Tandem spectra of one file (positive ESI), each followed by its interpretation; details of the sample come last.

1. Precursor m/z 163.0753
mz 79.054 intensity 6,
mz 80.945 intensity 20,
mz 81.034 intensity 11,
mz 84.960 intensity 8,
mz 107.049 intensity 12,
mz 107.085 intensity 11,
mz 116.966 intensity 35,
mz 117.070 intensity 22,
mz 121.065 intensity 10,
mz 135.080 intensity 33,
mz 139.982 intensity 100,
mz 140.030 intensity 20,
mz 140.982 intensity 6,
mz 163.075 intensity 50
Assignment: Best ion formula, uncertain: C10H11O2+. This scan alone may not settle the call. Elutes at 2.1 min.

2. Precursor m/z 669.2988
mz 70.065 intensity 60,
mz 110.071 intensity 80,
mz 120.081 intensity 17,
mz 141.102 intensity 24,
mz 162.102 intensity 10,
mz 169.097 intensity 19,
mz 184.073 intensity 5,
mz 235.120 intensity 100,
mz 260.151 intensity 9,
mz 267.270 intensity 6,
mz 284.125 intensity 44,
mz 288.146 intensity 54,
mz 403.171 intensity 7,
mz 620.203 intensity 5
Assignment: Best ion formula, uncertain: C31H41N8O9+. Elutes at 2.3 min.
Annotated peaks: m/z 288.146 C14H18N5O2+; m/z 260.151 C13H18N5O+; m/z 235.120 C11H15N4O2+; m/z 169.097 C8H13N2O2+; m/z 162.102 C9H12N3+; m/z 141.102 C7H13N2O+; m/z 120.081 C8H10N+; m/z 110.071 C5H8N3+; m/z 70.065 C4H8N+

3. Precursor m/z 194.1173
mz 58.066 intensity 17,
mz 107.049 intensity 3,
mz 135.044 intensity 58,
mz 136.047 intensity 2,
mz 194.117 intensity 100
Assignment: Tentatively (4-carboxyphenyl)methyl-trimethylazanium, C[N+](C)(C)Cc1ccc(C(=O)O)cc1 (C11H16NO2, [M]+). Elutes at 2.1 min.
Annotated peaks: m/z 194.117 C11H16NO2+ (precursor); m/z 135.044 C8H7O2+; m/z 107.049 C7H7O+; m/z 58.066 C3H8N+
Candidates for C11H16NO2 [M]+, with the chance of each: (4-carboxyphenyl)methyl-trimethylazanium, C[N+](C)(C)Cc1ccc(C(=O)O)cc1 58%; (3-carboxyphenyl)methyl-trimethylazanium, C[N+](C)(C)Cc1cccc(C(=O)O)c1 6%; something else 36%

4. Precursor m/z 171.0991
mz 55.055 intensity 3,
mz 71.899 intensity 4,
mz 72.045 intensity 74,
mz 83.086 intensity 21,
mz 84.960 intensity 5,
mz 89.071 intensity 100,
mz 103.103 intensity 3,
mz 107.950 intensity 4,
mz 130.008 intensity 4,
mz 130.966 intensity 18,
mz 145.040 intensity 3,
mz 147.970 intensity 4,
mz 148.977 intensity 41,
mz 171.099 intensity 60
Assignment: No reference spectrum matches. No formula scored well. Elutes at 1.7 min.

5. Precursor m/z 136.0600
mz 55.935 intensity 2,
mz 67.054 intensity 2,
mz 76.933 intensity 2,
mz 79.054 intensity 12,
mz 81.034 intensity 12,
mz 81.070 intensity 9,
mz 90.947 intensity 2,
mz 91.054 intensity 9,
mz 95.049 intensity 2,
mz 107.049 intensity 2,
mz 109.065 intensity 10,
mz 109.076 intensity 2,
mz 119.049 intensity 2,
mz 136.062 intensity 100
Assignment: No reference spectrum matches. No formula scored well. By mass alone: 67.054 C5H7+. Elutes at 2.0 min.

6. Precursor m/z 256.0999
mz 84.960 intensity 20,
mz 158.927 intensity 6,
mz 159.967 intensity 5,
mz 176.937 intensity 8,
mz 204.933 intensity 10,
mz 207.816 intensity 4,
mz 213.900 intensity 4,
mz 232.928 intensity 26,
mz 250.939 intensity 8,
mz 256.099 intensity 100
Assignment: Reads as inorganic or metal-containing ion. Elutes at 1.8 min.

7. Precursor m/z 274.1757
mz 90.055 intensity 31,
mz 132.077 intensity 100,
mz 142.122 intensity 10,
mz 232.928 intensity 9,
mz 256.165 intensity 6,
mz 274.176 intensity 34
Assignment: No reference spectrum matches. Tentative formulas, best first: C12H24N3O4+ (score 0.90, explains 68%). If right, neutral C12H23N3O4, [M+H]+. If C12H24N3O4+: fragment formulas: 256.165 C12H22N3O3+, 142.122 C8H16NO+, 132.077 C4H10N3O2+, 90.055 C3H8NO2+. Elutes at 2.2 min.

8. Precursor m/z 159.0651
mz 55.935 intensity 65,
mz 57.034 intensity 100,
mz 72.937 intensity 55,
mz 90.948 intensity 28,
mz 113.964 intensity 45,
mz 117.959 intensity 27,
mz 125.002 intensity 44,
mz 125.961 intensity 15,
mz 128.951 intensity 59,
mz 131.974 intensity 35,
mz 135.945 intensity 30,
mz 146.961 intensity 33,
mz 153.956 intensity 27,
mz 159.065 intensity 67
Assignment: Best ion formula, uncertain: C7H11O4+. Some main peaks are unassigned, so the spectrum may be mixed. Elutes at 2.1 min.

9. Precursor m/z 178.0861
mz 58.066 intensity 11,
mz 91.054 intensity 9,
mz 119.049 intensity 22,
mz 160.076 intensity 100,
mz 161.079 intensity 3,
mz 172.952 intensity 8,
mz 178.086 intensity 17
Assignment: Likely 5-Hydroxytryptophol, OCCc1c[nH]c2ccc(O)cc12 (C10H11NO2, [M+H]+). Elutes at 1.9 min.
Annotated peaks: m/z 178.086 C10H12NO2+ (precursor); m/z 160.076 C10H10NO+; m/z 119.049 C8H7O+; m/z 91.054 C7H7+; m/z 58.066 C3H8N+
Candidates for C10H11NO2 [M+H]+, with the chance of each: 5-Hydroxytryptophol, OCCc1c[nH]c2ccc(O)cc12 74%; something else 26%

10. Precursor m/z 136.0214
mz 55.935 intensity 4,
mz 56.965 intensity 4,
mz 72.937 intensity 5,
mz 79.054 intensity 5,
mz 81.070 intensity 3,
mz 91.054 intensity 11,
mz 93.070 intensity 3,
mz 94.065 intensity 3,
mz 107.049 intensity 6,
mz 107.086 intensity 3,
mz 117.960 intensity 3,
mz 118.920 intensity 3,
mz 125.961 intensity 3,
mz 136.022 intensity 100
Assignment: Reads as inorganic or metal-containing ion. This scan alone may not settle the call. Elutes at 1.6 min.

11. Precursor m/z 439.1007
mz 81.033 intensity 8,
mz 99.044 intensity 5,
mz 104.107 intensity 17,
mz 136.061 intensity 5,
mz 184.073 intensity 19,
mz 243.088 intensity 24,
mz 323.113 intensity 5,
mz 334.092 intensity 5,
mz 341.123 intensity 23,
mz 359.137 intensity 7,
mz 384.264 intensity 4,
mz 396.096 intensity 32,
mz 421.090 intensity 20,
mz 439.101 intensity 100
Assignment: Likely formula C17H19N4O8P ([M+H]+, ion C17H20N4O8P+). Class: Pteridines and derivatives. Elutes at 2.0 min.
Annotated peaks: m/z 439.101 C17H20N4O8P+ (precursor); m/z 421.090 C17H18N4O7P+; m/z 396.096 C16H19N3O7P+; m/z 341.123 C17H17N4O4+; m/z 243.088 C12H11N4O2+; m/z 104.107 C5H14NO+; m/z 99.044 C5H7O2+; m/z 81.033 C5H5O+
Candidates, with the chance of each: Cc1cc2nc3c(O)nc(=O)nc-3n(CC(O)C(O)C3COP(=O)(O)O3)c2cc1C as [M+H]+ 16%; flavin mononucleotide, Cc1cc2nc3c(O)nc(=O)nc-3n(CC(O)C(O)C(O)COP(=O)(O)O)c2cc1C as [M+H-H2O]+ 4%; something else 80%

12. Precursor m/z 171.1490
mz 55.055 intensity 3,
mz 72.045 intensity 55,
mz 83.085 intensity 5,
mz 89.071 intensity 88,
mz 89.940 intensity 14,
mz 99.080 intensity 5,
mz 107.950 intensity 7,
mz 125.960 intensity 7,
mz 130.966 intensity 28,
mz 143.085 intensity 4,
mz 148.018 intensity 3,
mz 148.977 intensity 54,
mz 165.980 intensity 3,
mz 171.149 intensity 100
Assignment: Tentatively 3-Cyclohexyl-1,1-dimethylurea, CN(C)C(=O)NC1CCCCC1 (C9H18N2O, [M+H]+). Elutes at 2.2 min.
Annotated peaks: m/z 171.149 C9H19N2O+ (precursor); m/z 99.080 C6H11O+; m/z 89.071 C3H9N2O+; m/z 83.085 C6H11+; m/z 72.045 C3H6NO+
Candidates for C9H18N2O [M+H]+, with the chance of each: 3-Cyclohexyl-1,1-dimethylurea, CN(C)C(=O)NC1CCCCC1 59%; something else 41%

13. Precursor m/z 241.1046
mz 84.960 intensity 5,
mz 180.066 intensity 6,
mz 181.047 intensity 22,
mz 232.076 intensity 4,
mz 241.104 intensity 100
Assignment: Best ion formula, uncertain: C10H18NaO5+. This scan alone may not settle the call. Elutes at 2.0 min.
Annotated peaks: m/z 241.104 C10H18NaO5+ (precursor); m/z 181.047 C7H10NaO4+

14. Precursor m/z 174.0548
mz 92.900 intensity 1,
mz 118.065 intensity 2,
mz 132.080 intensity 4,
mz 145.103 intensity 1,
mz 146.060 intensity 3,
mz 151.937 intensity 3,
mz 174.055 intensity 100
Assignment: Best ion formula, uncertain: C10H8NO2+. Elutes at 1.9 min.

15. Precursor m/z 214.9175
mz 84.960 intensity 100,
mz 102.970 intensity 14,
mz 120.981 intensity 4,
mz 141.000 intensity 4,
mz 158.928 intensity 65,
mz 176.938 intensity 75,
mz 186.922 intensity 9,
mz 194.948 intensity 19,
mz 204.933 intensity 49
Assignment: Reads as inorganic or metal-containing ion. Elutes at 2.3 min.

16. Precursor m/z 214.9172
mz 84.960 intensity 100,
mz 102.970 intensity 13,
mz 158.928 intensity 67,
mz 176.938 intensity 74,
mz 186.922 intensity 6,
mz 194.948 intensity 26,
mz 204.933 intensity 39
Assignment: Reads as inorganic or metal-containing ion. Elutes at 1.7 min.

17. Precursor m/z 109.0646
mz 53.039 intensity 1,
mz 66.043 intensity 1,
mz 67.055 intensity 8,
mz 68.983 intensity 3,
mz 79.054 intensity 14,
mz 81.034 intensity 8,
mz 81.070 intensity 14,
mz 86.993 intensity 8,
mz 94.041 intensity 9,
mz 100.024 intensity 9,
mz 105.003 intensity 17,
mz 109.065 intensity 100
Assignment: Likely formula C7H8O ([M+H]+, ion C7H9O+). Elutes at 1.7 min.
Annotated peaks: m/z 109.065 C7H9O+ (precursor); m/z 94.041 C6H6O+•; m/z 81.070 C6H9+; m/z 81.034 C5H5O+; m/z 79.054 C6H7+; m/z 67.055 C5H7+; m/z 53.039 C4H5+

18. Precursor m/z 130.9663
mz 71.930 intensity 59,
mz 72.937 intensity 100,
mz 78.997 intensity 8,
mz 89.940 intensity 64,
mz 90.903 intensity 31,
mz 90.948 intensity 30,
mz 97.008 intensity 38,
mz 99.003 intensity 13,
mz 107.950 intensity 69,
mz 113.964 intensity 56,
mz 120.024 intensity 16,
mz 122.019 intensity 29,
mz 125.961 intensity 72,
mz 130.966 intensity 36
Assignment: Reads as iron adduct ion (FeC2H5NO2+). Elutes at 1.7 min.

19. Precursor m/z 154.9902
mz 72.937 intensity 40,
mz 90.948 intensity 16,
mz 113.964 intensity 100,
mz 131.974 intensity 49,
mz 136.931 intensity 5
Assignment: Reads as inorganic or metal-containing ion. Elutes at 1.6 min.

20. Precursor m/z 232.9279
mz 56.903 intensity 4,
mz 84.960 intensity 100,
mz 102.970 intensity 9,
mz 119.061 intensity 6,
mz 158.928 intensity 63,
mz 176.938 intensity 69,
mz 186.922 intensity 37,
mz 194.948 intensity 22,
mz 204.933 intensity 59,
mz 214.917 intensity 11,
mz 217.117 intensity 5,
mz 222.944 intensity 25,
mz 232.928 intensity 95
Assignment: Reads as inorganic or metal-containing ion. Elutes at 1.8 min.

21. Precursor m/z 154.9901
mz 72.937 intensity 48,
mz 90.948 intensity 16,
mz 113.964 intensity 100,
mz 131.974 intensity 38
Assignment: Reads as inorganic or metal-containing ion. Elutes at 2.1 min.

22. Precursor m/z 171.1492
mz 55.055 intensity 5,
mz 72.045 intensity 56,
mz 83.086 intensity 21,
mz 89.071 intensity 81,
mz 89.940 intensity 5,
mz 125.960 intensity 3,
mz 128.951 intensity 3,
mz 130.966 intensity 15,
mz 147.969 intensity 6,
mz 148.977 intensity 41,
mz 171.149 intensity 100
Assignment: Tentatively 3-Cyclohexyl-1,1-dimethylurea, CN(C)C(=O)NC1CCCCC1 (C9H18N2O, [M+H]+). Elutes at 1.6 min.
Annotated peaks: m/z 171.149 C9H19N2O+ (precursor); m/z 89.071 C3H9N2O+; m/z 83.086 C6H11+; m/z 72.045 C3H6NO+; m/z 55.055 C4H7+
Candidates for C9H18N2O [M+H]+, with the chance of each: 3-Cyclohexyl-1,1-dimethylurea, CN(C)C(=O)NC1CCCCC1 57%; something else 43%

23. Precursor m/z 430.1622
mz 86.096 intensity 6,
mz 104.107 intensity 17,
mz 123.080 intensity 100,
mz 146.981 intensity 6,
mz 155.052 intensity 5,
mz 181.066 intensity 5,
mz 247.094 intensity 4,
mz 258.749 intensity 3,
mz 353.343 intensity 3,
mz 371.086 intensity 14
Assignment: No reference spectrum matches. No formula scored well. By mass alone: 123.080 C8H11O+, 104.107 C5H14NO+, 86.096 C5H12N+. Possible markers: 104.107 (choline). Elutes at 2.1 min.

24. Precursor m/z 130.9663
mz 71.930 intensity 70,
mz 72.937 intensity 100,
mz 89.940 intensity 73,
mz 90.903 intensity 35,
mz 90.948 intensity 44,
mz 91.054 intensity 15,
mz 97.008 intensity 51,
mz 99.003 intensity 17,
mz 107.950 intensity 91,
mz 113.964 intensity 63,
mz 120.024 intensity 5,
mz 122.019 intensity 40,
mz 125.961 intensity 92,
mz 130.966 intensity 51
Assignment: Reads as iron adduct ion (FeC2H5NO2+). Elutes at 2.2 min.

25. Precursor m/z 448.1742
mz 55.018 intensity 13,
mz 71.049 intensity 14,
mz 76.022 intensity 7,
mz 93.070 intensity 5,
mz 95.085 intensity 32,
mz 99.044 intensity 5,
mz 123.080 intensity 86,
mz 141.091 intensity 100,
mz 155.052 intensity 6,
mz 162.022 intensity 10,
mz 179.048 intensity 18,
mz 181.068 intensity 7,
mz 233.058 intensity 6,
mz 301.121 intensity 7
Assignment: Best ion formula, uncertain: C18H30N3O8S+. Elutes at 2.1 min.
Annotated peaks: m/z 301.121 C13H21N2O4S+; m/z 233.058 C8H13N2O4S+; m/z 181.068 C10H13OS+; m/z 162.022 C5H8NO3S+; m/z 155.052 C8H11OS+; m/z 141.091 C8H13O2+; m/z 123.080 C8H11O+; m/z 99.044 C5H7O2+; m/z 95.085 C7H11+; m/z 93.070 C7H9+; m/z 76.022 C2H6NS+; m/z 71.049 C4H7O+; m/z 55.018 C3H3O+

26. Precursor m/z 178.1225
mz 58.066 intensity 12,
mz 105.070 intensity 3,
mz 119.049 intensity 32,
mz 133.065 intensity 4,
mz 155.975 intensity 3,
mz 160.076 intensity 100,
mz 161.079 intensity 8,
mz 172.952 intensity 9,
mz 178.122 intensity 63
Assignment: Composition C11H16NO+; not identified further. This scan alone may not settle the call. Elutes at 2.0 min.

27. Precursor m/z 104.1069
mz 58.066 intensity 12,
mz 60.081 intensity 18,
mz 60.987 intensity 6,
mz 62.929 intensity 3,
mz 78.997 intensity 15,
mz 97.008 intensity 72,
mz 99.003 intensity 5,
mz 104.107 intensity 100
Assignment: Composition C5H14NO+; not identified further. Elutes at 1.9 min.

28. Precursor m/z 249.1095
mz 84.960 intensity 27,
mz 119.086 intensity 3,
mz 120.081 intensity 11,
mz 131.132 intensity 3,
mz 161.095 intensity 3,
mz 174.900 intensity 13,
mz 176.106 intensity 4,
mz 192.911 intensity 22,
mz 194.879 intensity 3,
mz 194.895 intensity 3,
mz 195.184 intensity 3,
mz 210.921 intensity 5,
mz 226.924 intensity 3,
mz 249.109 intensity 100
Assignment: Reads as inorganic or metal-containing ion. Elutes at 2.1 min.

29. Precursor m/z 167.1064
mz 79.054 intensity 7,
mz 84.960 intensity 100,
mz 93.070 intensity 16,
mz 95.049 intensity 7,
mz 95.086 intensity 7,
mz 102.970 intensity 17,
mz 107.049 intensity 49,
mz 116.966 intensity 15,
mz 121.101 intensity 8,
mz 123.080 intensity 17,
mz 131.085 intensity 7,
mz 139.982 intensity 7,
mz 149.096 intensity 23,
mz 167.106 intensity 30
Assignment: Composition C10H15O2+; not identified further. Elutes at 2.1 min.

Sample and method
Organism: Mus musculus
Acquired on: Q Exactive
Study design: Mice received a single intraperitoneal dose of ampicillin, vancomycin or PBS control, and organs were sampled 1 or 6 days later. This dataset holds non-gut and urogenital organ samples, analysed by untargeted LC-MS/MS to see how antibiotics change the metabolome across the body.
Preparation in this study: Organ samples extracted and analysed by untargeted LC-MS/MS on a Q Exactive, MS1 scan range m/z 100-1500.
Material: heart
Sex: female
Study: ABX 3D Mouse Plates 22-28
Keywords: 3DMouse
MassIVE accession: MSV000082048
